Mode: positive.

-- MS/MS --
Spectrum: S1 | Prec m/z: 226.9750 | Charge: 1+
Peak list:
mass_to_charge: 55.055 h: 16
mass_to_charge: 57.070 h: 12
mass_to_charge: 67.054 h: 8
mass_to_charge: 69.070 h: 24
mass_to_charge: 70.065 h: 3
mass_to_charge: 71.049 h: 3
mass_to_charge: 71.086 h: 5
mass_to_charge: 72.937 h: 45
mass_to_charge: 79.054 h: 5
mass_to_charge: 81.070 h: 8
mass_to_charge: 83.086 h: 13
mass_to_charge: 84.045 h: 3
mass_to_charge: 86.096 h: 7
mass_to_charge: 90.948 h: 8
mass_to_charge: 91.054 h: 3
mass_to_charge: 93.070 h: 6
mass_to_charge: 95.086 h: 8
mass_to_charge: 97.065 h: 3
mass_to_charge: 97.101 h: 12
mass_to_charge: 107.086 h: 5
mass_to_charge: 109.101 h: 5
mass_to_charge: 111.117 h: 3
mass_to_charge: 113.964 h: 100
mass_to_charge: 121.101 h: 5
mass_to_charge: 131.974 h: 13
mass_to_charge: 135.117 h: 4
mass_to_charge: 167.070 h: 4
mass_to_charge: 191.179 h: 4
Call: Reads as iron adduct ion (FeC6H7N2O4+). Confidence 0.51. Retention time: 11 s.

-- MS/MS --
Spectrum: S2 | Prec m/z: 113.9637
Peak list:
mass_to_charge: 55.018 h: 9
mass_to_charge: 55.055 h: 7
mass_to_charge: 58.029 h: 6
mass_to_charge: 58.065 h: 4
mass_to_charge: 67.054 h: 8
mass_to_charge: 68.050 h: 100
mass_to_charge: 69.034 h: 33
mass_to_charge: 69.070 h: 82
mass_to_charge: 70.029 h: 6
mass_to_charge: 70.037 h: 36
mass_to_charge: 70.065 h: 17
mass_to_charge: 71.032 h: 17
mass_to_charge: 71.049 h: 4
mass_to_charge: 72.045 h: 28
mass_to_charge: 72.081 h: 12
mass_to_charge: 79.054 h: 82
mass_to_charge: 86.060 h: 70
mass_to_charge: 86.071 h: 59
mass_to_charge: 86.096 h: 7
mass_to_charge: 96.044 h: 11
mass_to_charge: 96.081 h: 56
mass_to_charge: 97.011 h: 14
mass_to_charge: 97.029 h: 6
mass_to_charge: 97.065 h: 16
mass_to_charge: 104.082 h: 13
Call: Reads as iron adduct ion (FeC2H4NO+). A better scan would help confirm this. Confidence 0.95. Retention time: 9 s.

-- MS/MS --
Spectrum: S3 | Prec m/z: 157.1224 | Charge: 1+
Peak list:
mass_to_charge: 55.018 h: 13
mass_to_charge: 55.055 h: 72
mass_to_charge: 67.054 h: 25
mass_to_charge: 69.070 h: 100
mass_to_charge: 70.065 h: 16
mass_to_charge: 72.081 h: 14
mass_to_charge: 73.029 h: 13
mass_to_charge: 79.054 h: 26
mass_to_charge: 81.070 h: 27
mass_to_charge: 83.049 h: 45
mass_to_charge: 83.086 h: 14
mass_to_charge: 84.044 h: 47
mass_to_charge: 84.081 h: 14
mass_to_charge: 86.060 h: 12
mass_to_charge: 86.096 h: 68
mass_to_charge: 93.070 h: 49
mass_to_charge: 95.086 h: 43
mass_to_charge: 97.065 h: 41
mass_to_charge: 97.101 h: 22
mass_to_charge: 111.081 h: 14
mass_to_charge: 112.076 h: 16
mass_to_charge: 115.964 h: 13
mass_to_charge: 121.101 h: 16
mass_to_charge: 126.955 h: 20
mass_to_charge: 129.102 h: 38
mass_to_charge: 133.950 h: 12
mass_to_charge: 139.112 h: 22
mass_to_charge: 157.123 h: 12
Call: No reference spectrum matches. No formula scored well. Precursor loses H2O to 139.112, 2 H2O to 121.101, C2H6O to 111.081, C2H4O2 to 97.101. Small ions: 129.102 C6H13N2O+, 97.065 C6H9O+, 95.086 C7H11+, 86.096 C5H12N+, 84.044 C4H6NO+, 83.049 C5H7O+, 69.070 C5H9+, 55.055 C4H7+. Commonly read as 86.096 (leucine or isoleucine immonium), 84.044 (glutamate or glutamine fragment), though other structures fit. Retention time: 14 s.

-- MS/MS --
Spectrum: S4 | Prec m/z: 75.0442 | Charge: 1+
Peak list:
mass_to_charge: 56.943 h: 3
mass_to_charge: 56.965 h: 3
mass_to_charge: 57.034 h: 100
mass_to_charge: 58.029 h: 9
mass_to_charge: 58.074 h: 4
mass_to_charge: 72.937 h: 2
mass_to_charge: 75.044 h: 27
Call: C3H7O2+; most likely C3H6O2 as [M+H]+. No structure assigned. Confidence 0.98. Retention time: 13 s.
Candidates, with the chance of each: propionate, CCC(=O)O as [M+H]+, p=21%; Reuterin, O=CCCO as [M+H]+, p=13%; Hydroxyacetone, CC(=O)CO as [M+H]+, p=11%; Glycerol, OCC(O)CO as [M+H-H2O]+, p=5%; not listed, p=50%

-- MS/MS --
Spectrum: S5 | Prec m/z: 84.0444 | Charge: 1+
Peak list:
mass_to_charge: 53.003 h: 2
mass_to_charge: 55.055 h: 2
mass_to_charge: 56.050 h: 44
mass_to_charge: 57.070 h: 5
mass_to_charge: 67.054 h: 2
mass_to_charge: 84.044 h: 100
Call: C4H6NO+; most likely C4H5NO as [M+H]+. No structure assigned. Confidence 0.80. Retention time: 12 s.

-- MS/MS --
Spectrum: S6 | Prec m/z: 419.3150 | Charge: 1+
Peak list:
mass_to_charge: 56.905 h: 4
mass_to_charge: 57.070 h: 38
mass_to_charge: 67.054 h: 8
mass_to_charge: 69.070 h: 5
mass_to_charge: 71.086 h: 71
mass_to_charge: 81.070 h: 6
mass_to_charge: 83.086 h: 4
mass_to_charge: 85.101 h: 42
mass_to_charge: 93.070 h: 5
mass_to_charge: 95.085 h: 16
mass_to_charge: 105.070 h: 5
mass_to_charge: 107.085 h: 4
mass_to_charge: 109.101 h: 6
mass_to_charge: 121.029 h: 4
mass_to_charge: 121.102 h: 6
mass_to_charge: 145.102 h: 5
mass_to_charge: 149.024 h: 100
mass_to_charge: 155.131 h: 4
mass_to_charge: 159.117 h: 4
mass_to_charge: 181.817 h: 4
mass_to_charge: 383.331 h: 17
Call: C26H43O4+; most likely C26H42O4 as [M+H]+. No structure assigned. Confidence 0.94. Retention time: 11 s.
Candidates for C26H42O4 [M+H]+, with the chance of each: Diisononyl phthalate, CC(C)CCCCCCOC(=O)c1ccccc1C(=O)OCCCCCCC(C)C, p=30%; Bis(3,5,5-trimethylhexyl) phthalate, CC(CCOC(=O)c1ccccc1C(=O)OCCC(C)CC(C)(C)C)CC(C)(C)C, p=5%; bis(2,4-dimethylheptyl) benzene-1,2-dicarboxylate, CCCC(C)CC(C)COC(=O)c1ccccc1C(=O)OCC(C)CC(C)CCC, p=3%; not listed, p=62%

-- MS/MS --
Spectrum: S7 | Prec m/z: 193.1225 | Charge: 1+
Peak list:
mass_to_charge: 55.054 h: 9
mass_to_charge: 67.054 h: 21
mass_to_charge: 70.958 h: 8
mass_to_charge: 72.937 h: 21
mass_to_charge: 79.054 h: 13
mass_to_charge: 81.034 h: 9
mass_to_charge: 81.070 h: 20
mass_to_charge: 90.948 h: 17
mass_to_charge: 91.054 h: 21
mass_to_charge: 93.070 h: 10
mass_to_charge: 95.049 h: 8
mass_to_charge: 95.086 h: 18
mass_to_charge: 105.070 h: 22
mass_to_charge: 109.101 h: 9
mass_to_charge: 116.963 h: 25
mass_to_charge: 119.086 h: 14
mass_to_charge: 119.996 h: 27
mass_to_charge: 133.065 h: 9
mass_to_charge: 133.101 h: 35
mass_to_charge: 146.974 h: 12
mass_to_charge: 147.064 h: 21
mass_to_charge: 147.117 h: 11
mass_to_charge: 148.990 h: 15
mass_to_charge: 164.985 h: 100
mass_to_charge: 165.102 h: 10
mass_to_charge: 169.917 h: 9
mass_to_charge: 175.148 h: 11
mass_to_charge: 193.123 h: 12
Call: The ion is C12H17O2+. Much of the strong signal is not assigned to this ion. Retention time: 13 s.

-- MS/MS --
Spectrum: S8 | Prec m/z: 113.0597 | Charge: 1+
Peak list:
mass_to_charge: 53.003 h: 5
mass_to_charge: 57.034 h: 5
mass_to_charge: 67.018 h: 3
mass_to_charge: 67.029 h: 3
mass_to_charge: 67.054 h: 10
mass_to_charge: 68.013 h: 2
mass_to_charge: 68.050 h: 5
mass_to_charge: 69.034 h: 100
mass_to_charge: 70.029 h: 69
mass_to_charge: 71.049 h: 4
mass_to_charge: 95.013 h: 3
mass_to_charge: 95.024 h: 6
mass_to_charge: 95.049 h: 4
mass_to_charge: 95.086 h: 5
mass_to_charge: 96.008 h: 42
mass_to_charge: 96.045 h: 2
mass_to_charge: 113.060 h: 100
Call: The ion is C6H9O2+. Retention time: 11 s.

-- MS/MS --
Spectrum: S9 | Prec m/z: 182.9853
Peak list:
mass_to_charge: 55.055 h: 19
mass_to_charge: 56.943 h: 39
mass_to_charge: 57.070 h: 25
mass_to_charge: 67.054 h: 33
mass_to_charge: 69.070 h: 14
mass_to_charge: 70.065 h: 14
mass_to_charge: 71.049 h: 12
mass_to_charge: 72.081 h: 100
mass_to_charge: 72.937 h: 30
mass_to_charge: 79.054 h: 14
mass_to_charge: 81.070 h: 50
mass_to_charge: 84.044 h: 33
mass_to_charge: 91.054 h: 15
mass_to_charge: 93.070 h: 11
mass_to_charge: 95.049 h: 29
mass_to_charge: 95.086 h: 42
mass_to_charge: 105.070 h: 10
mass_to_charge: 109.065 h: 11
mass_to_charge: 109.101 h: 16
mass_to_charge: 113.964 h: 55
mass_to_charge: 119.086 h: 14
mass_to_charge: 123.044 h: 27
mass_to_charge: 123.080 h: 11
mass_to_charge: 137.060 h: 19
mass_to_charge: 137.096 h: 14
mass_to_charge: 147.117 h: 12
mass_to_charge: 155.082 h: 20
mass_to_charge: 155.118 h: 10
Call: Reads as inorganic or metal-containing ion. A better scan would help confirm this. Confidence 0.78. Retention time: 9 s.

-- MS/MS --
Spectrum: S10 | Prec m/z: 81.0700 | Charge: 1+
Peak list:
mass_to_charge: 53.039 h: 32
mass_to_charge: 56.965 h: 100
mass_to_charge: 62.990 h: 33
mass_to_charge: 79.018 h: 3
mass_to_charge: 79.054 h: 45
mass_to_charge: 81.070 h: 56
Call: The ion is C6H9+. A better scan would help confirm this. Retention time: 14 s.

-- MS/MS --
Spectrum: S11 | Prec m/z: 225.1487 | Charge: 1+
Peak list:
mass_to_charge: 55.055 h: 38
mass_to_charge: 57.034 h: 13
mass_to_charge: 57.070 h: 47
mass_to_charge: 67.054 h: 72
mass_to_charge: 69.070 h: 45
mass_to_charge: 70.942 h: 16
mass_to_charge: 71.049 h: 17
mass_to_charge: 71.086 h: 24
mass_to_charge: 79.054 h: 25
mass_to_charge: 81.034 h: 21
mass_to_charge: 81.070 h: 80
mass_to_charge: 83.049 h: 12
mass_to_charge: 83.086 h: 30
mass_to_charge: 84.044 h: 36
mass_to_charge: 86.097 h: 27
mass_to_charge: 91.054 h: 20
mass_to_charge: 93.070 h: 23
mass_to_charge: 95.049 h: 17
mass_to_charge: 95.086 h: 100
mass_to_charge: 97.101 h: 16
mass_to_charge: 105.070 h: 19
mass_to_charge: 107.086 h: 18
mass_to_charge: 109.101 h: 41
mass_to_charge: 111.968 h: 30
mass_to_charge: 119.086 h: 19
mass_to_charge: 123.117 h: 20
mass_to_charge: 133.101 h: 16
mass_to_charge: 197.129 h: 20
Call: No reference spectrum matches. No formula scored well. Small ions: 109.101 C8H13+, 95.086 C7H11+, 83.086 C6H11+, 81.070 C6H9+, 69.070 C5H9+, 67.054 C5H7+, 57.070 C4H9+, 55.055 C4H7+. Retention time: 11 s.

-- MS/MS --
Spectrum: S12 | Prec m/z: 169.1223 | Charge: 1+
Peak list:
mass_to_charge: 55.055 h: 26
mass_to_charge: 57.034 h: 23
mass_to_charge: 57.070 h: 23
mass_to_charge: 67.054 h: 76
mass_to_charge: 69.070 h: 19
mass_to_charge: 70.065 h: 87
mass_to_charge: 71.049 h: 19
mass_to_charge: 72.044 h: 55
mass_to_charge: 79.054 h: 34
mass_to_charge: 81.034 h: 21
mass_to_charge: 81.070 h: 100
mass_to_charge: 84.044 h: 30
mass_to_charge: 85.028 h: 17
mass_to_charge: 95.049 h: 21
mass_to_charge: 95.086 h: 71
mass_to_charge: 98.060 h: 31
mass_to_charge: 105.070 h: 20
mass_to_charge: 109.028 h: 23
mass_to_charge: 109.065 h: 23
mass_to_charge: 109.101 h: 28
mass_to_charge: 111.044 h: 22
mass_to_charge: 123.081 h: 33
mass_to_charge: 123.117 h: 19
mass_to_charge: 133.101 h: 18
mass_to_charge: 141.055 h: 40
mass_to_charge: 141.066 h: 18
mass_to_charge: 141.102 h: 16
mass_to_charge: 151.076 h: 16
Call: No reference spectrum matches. No formula scored well. Precursor loses 2 H2O to 133.101, CH2O2 to 123.117, C2H6O to 123.081, C2H4O2 to 109.101. Small ions: 123.081 C8H11O+, 109.101 C8H13+, 98.060 C5H8NO+, 95.086 C7H11+, 81.070 C6H9+, 79.054 C6H7+, 67.054 C5H7+, 55.055 C4H7+. Retention time: 10 s.

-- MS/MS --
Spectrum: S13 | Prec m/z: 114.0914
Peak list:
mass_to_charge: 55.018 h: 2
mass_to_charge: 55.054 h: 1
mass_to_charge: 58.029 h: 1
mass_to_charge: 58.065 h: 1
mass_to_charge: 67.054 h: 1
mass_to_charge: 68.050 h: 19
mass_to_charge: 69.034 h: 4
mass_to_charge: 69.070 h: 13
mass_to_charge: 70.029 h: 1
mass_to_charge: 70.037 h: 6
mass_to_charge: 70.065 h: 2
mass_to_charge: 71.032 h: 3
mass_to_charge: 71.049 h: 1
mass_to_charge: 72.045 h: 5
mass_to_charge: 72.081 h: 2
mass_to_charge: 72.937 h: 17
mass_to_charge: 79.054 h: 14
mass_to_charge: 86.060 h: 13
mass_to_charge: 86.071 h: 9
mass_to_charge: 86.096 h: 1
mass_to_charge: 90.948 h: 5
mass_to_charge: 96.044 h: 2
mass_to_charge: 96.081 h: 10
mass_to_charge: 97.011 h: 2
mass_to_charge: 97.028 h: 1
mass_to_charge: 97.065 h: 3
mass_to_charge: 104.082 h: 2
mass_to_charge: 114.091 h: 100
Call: [M+H]+ of C6H11NO; best candidate, uncertain: Caprolactam, OC1=NCCCCC1. Confidence 0.68. Retention time: 9 s.
Candidates, with the chance of each: Caprolactam, OC1=NCCCCC1 as [M+H]+, p=68%; Aminocaproic acid, NCCCCCC(=O)O as [M+H-H2O]+, p=4%; not listed, p=28%

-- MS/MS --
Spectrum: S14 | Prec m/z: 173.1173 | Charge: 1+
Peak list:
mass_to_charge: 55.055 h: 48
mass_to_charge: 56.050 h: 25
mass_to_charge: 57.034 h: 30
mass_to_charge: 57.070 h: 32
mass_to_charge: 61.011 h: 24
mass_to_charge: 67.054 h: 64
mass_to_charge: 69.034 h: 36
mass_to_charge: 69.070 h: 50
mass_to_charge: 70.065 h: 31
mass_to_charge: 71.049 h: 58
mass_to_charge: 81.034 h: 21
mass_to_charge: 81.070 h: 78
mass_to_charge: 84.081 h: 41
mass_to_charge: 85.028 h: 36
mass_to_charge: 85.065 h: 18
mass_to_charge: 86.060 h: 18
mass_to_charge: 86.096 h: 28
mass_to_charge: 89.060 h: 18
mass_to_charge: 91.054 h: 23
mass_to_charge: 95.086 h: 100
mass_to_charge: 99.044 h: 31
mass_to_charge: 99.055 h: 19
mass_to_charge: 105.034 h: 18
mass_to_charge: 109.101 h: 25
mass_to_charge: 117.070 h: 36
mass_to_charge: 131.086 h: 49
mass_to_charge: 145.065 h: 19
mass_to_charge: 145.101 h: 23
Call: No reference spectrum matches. No formula scored well. Precursor loses CH2O2 + H2O to 109.101. Small ions: 95.086 C7H11+, 85.028 C4H5O2+, 81.070 C6H9+, 71.049 C4H7O+, 69.070 C5H9+, 69.034 C4H5O+, 67.054 C5H7+, 55.055 C4H7+. Retention time: 9 s.

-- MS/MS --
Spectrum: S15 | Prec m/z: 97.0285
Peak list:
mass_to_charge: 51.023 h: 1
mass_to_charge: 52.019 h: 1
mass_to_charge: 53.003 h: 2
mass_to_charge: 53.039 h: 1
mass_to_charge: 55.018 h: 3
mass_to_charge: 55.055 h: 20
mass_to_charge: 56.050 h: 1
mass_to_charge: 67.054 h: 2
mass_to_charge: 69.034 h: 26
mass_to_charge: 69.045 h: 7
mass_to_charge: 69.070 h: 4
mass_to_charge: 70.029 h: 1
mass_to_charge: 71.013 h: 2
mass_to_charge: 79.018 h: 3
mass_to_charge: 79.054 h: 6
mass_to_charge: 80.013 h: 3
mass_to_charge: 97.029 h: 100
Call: The ion is C5H5O2+. Possibly formed in the source. Retention time: 10 s.

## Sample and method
Sample origin: Mus musculus
Mass spectrometer: Q Exactive
Study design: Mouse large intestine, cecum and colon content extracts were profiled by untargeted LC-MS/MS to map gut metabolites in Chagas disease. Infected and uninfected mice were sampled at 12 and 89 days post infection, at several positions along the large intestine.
Run details: method: reverse phase C8, positive ESI, Q Exactive Plus, ddMS2; material: large intestine tissue; time: 12 days post infection; health: Chagas disease; setting: 2.5 cm from anus; treatment: Trypanosoma cruzi infection
Title: Mice GIMap Large-Intestine Positive
